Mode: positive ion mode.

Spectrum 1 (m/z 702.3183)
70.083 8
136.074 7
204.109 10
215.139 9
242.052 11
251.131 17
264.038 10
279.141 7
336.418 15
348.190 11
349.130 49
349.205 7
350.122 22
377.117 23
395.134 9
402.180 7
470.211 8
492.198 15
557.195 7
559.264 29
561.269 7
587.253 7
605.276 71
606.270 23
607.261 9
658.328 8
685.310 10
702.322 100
Tentative composition C34H45N7NaO8+. This ion alone may not settle the call. (p = 0.70). RT 100 s.
Peaks: 557.195: C28H30N4NaO7+ | 658.328: C33H45N7NaO6+ | 702.322: C34H45N7NaO8+ (precursor)

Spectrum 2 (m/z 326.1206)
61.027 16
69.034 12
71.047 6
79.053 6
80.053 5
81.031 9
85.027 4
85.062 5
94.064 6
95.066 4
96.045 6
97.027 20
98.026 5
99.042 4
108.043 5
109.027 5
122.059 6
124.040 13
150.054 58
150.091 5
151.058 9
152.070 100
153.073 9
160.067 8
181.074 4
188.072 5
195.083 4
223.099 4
Tentative composition C15H20NO7+. This scan alone may not settle the call. (p = 0.61). RT 40 s.
Peaks: 61.027: C2H5O2+ | 69.034: C4H5O+ | 79.053: C6H7+ | 94.064: C6H8N+ | 96.045: C5H6NO+ | 97.027: C5H5O2+ | 108.043: C6H6NO+ | 109.027: C6H5O2+ | 122.059: C7H8NO+ | 124.040: C6H6NO2+ | 150.054: C8H8NO2+ | 150.091: C9H12NO+ | 152.070: C8H10NO2+

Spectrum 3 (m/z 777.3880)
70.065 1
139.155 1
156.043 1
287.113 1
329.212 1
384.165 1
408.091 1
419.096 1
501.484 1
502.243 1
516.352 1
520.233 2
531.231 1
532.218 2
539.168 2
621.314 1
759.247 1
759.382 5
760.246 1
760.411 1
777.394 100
Neutral losses: H2O to 759.382. Low-mass fragments fit 70.065 C4H8N+. No formula scored well. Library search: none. RT 88 s.

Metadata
Species: Antarctic bacteria
Instrument: Agilent QTOF
Treatment: untreated control
Medium: SBD
Study: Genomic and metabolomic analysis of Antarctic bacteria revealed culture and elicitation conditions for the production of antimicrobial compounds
